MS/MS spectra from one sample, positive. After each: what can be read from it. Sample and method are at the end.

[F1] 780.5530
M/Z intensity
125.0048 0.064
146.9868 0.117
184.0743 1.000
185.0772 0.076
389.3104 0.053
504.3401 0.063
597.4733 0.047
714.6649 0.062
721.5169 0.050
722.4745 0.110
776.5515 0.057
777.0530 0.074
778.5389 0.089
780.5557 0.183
Ion C44H79NO8P+, likely [M+H]+ of C44H78NO8P; structure open. Estimated probability 0.81. Elutes at 45.1 min.
Peaks: 780.5557 C44H79NO8P+ precursor | 722.4745 C40H69NO8P+ (loss of C4H10) | 721.5169 C42H74O7P+ (loss of C2H5NO) | 504.3401 C26H51NO6P+

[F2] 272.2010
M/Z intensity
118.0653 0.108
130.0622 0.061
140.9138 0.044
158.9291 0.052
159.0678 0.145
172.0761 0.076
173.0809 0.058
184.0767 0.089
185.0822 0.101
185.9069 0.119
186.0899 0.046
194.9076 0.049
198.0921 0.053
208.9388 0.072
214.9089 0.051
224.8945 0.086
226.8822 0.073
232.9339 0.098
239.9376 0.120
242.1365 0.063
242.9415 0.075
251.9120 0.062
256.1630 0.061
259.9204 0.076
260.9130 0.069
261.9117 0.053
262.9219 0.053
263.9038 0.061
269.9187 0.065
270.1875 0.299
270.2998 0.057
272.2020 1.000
Ion C18H26NO+, likely [M+H]+ of C18H25NO; structure open. Elutes at 37.6 min.

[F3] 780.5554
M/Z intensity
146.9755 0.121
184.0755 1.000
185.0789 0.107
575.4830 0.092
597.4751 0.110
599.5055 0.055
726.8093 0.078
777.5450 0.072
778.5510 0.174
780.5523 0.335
Ion C44H79NO8P+, likely [M+H]+ of C44H78NO8P; structure open. Estimated probability 0.87. Elutes at 44.0 min.
Peaks: 780.5523 C44H79NO8P+ precursor | 599.5055 C39H67O4+

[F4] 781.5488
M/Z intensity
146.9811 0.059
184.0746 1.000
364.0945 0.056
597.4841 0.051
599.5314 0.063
Ion formula probably C43H78N2O8P+. Estimated probability 0.81. Elutes at 44.5 min.

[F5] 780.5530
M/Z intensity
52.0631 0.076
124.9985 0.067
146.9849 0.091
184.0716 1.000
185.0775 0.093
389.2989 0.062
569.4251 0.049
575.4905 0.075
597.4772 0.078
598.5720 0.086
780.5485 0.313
Ion C44H79NO8P+, likely [M+H]+ of C44H78NO8P; structure open. This scan alone may not settle the call. Estimated probability 0.83. Elutes at 45.6 min.
Peaks: 780.5485 C44H79NO8P+ precursor | 184.0716 C5H15NO4P+ | 146.9849 C4H4O4P+ | 124.9985 C2H6O4P+

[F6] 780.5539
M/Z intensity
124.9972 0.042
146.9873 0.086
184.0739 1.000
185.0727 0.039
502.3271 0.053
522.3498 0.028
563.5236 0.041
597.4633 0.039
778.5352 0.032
Ion C44H79NO8P+, likely [M+H]+ of C44H78NO8P; structure open. This scan alone may not settle the call. Estimated probability 0.79. Elutes at 45.7 min.
Peaks: 502.3271 C26H49NO6P+

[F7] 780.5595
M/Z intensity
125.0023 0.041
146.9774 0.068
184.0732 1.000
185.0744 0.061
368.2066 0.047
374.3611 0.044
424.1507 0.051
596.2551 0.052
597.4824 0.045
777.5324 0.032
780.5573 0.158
Ion C44H79NO8P+, likely [M+H]+ of C44H78NO8P; structure open. This scan alone may not settle the call. Estimated probability 0.76. Elutes at 45.7 min.
Peaks: 780.5573 C44H79NO8P+ precursor | 374.3611 C22H48NO3+ | 184.0732 C5H15NO4P+

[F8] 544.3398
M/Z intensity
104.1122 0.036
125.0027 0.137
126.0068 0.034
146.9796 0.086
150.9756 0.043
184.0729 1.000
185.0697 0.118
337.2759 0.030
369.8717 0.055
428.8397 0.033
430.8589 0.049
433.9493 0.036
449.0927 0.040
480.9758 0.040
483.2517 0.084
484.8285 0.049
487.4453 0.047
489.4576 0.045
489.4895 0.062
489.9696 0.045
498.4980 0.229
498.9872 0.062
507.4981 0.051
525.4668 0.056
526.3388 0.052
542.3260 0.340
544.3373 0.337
Ion C28H51NO7P+, likely [M+H]+ of C28H50NO7P; structure open. Estimated probability 0.80. Elutes at 38.9 min.
Peaks: 544.3373 C28H51NO7P+ precursor | 184.0729 C5H15NO4P+

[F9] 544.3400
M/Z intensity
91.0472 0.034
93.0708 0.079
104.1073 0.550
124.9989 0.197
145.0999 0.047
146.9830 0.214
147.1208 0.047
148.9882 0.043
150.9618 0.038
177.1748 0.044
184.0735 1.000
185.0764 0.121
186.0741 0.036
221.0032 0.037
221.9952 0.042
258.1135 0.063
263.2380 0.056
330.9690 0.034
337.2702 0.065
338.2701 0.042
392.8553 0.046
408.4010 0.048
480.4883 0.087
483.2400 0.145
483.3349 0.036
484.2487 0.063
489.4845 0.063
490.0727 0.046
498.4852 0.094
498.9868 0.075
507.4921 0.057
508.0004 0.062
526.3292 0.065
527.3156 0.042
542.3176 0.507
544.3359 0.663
A weak lead: LPC 20:4, C28H50NO7P, [M+H]+. Estimated probability 0.58. Elutes at 39.5 min.
Peaks: 544.3359 C28H51NO7P+ precursor | 527.3156 C28H48O7P+ (loss of NH3) | 526.3292 C28H49NO6P+ (loss of H2O) | 338.2701 C20H36NO3+ | 337.2702 C21H37O3+ | 263.2380 C18H31O+ | 258.1135 C15H16NO3+ | 221.9952 C9H5NO4P+ | 184.0735 C5H15NO4P+ | 146.9830 C4H4O4P+ | 145.0999 C11H13+ | 124.9989 C2H6O4P+ | 104.1073 C5H14NO+ | 93.0708 C7H9+

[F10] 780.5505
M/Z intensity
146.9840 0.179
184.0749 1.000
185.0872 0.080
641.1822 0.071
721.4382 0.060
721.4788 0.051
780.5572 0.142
Ion C44H79NO8P+, likely [M+H]+ of C44H78NO8P; structure open. This scan alone may not settle the call. Estimated probability 0.73. Elutes at 45.0 min.
Peaks: 780.5572 C44H79NO8P+ precursor | 721.4788 C41H70O8P+ (loss of C3H9N) | 146.9840 C4H4O4P+

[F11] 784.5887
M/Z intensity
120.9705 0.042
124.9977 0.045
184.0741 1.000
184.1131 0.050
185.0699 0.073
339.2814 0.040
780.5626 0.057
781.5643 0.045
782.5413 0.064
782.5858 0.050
Ion C44H83NO8P+, likely [M+H]+ of C44H82NO8P; structure open. Estimated probability 0.78. Elutes at 43.9 min.
Peaks: 184.1131 C13H14N+ | 120.9705 C2H2O4P+

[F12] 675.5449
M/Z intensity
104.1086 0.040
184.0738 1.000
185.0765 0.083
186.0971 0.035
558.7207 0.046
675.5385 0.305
Ion C37H76N2O6P+, likely [M+H]+ of C37H75N2O6P; structure open. Estimated probability 0.91. Elutes at 44.8 min.
Peaks: 675.5385 C37H76N2O6P+ precursor | 104.1086 C5H14NO+

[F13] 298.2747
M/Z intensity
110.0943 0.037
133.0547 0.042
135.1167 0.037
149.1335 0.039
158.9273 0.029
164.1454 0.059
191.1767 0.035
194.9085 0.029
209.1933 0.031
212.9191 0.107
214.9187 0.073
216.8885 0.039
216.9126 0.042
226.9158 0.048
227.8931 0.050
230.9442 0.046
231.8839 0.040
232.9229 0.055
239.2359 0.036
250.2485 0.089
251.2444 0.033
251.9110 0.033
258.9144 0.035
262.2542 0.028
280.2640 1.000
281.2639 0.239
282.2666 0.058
The ion is C18H36NO2+. This scan alone may not settle the call. Estimated probability 0.92. Elutes at 31.3 min.
Candidates for C18H35NO2 [M+H]+, with the chance of each: Cassine, CC(=O)CCCCCCCCCCC1CCC(O)C(C)N1, p=0.15 | other, p=0.85
Peaks: 280.2640 C18H34NO+ (loss of H2O)

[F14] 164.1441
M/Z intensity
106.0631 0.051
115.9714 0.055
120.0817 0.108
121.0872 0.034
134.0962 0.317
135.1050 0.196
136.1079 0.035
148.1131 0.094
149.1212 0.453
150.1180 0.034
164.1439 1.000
Ion C11H18N+, likely [M+H]+ of C11H17N; structure open. Estimated probability 0.73. Elutes at 45.0 min.
Peaks: 164.1439 C11H18N+ precursor | 148.1131 C10H14N+ (loss of CH4) | 134.0962 C9H12N+ (loss of C2H6) | 120.0817 C8H10N+ (loss of C3H8)

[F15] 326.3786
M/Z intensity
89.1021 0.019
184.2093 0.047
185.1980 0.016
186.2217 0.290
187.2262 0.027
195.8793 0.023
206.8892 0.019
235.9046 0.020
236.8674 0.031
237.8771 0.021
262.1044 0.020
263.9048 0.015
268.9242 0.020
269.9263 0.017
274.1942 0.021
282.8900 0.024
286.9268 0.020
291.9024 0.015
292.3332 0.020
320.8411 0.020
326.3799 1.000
Tentatively Didecyl-dimethylammonium, CCCCCCCCCC[N+](C)(C)CCCCCCCCCC or a related isomer (C22H48N, [M]+). Estimated probability 0.60. Elutes at 37.4 min.
Candidates for C22H48N [M]+, with the chance of each: Didecyl-dimethylammonium, CCCCCCCCCC[N+](C)(C)CCCCCCCCCC, p=0.39 | other, p=0.61
Peaks: 326.3799 C22H48N+ precursor | 186.2217 C12H28N+

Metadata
Organism: Homo sapiens
MS platform: maXis
Study design: Metabolomics of human cystic fibrosis lung tissue samples analysed by mass spectrometry.
Sample: clinical group: cystic fibrosis; material: lung tissue; method: maXis instrument
Dataset: CysticFibrosis LungTissue
Tags: Cysticn Fibrosis, lung
